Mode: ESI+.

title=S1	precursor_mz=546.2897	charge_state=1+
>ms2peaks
83.050:417 = C5H7O+
97.065:122 = C6H9O+
105.019:58 = C3H5O4+
109.029:62 = C6H5O2+
115.075:1000 = C6H11O2+
127.039:122 = C6H7O3+
139.112:235 = C9H15O+
145.050:59 = C6H9O4+
217.158:162 = C15H21O+
235.169:56 = C15H23O2+
ID: Tentative composition C26H44NO11+. RT 355 s.

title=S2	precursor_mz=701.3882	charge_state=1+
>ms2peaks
85.029:277 = C4H5O2+
109.029:336 = C6H5O2+
127.039:1000 = C6H7O3+
177.163:310 = C13H21+
189.164:311 = C14H21+
201.164:496 = C15H21+
203.179:380 = C15H23+
205.158:450 = C14H21O+
231.049:241
453.335:259 = C28H46NaO3+
ID: Tentative composition C37H58NaO11+. This ion alone may not settle the call. RT 356 s.

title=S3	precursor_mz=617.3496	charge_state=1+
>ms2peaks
289.052:23
351.287:27 = C20H40NaO3+
369.297:149
513.341:12
531.350:72 = C26H52NaO9+
555.349:52
569.328:13
573.360:412 = C28H54NaO10+
599.339:89
617.350:1000 = precursor
ID: Ion C29H54NaO12+, likely [M+Na]+ of C29H54O12; structure open. RT 359 s.

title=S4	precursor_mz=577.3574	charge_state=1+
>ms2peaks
81.070:822 = C6H9+
95.086:947 = C7H11+
105.018:582 = C3H5O4+
109.101:902 = C8H13+
123.117:712 = C9H15+
127.039:684 = C6H7O3+
137.132:840 = C10H17+
149.132:802 = C11H17+
275.273:523 = C20H35+
293.283:1000
ID: Tentative composition C29H53O11+. This ion alone may not settle the call. RT 359 s.

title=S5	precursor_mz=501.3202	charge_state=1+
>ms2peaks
109.101:518 = C8H13+
173.133:441 = C13H17+
175.148:504 = C13H19+
187.148:1000 = C14H19+
191.143:512 = C13H19O+
201.163:884 = C15H21+
391.299:562 = C28H39O+
419.295:415 = C29H39O2+
437.304:750
455.316:489 = C29H43O4+
ID: Ion C30H45O6+, likely [M+H]+ of C30H44O6; structure open. Class: Prenol lipids. RT 359 s.

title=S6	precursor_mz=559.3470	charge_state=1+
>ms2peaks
81.070:673 = C6H9+
85.029:338 = C4H5O2+
95.086:725 = C7H11+
109.101:684 = C8H13+
123.117:546 = C9H15+
127.039:1000 = C6H7O3+
137.132:512 = C10H17+
149.132:544 = C11H17+
231.050:302 = C9H11O7+
293.284:442 = C20H37O+
ID: Tentative composition C29H51O10+. RT 360 s.

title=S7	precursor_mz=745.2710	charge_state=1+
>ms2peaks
148.075:41 = C9H10NO+
204.065:204 = C11H10NO3+
243.112:77
252.086:35
285.123:1000 = C16H17N2O3+
301.118:51
303.134:877 = C16H19N2O4+
339.133:81 = C19H19N2O4+
411.118:59
713.243:33
ID: Ion C38H41N4O12+, likely [M+H]+ of C38H40N4O12; structure open. Class: Tetrapyrroles and derivatives. RT 361 s.
Candidates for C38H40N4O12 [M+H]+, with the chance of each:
COC(=O)C1C(=O)c2c([nH]c(Cc3[nH]c(C=O)c(C)c3CCOC(=O)CC(=O)O)c2C)C1c1[nH]c(C=C2NC(=O)C(C3CO3)=C2C)c(C)c1CCC(=O)O (in silico), p=19%
none of these, p=81%

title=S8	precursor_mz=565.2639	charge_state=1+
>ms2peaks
85.029:361 = C4H5O2+
95.086:154 = C7H11+
109.029:166 = C6H5O2+
127.039:416 = C6H7O3+
165.091:276 = C10H13O2+
191.106:227 = C12H15O2+
205.122:494 = C13H17O2+
257.153:294
299.200:1000
317.210:606
ID: Ion C29H41O11+, likely [M+H]+ of C29H40O11; structure open. Class: Prenol lipids. RT 361 s.

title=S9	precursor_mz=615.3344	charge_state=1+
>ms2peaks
349.271:41 = C20H38NaO3+
367.282:148 = C20H40NaO4+
511.325:14
529.334:69 = C26H50NaO9+
553.332:44
571.344:563 = C28H52NaO10+
597.324:62 = C29H50NaO11+
615.334:1000 = precursor
ID: Ion C29H52NaO12+, likely [M+Na]+ of C29H52O12; structure open. RT 362 s.

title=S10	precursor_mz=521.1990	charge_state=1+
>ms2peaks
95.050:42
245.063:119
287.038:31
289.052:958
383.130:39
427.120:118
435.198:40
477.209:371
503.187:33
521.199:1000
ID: Ion C24H34NaO11+, likely [M+Na]+ of C24H34O11; structure open. RT 362 s.

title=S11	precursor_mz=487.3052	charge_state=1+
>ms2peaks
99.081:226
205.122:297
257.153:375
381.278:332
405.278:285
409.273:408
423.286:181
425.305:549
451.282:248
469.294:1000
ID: The ion is C29H43O6+. A better scan would help confirm this. RT 367 s.

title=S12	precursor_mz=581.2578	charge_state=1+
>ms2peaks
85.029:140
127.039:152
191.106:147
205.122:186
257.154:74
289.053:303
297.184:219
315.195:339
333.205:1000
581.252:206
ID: Ion C29H41O12+, likely [M+H]+ of C29H40O12; structure open. RT 368 s.

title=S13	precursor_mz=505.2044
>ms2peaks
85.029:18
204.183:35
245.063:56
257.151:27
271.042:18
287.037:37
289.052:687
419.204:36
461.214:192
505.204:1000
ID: Ion C24H34NaO10+, likely [M+Na]+ of C24H34O10; structure open. RT 375 s.

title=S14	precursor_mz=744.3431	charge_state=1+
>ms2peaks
85.029:352 = C4H5O2+
97.029:156 = C5H5O2+
105.019:484 = C3H5O4+
127.039:521 = C6H7O3+
145.049:253 = C6H9O4+
205.122:151 = C13H17O2+
217.122:154 = C14H17O2+
231.050:294 = C9H11O7+
299.200:646
317.210:1000
ID: Ion C35H54NO16+, likely [M+NH4]+ of C35H50O16; structure open. Class: Prenol lipids. RT 381 s.

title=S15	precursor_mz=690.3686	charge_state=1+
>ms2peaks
86.061:115
116.107:73
214.180:635 = C12H24NO2+
335.991:50
344.243:1000 = C18H34NO5+
424.308:57 = C24H42NO5+
442.315:355
462.232:268
592.296:244 = C27H46NO13+
690.371:135 = precursor
ID: Tentative composition C33H56NO14+. A better scan would help confirm this. RT 382 s.

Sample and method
Organism or sample type: Thymus praecox
Acquired on: Orbitrap Fusion
Setting: botanical garden, adult live plants
Material: leaf
Project: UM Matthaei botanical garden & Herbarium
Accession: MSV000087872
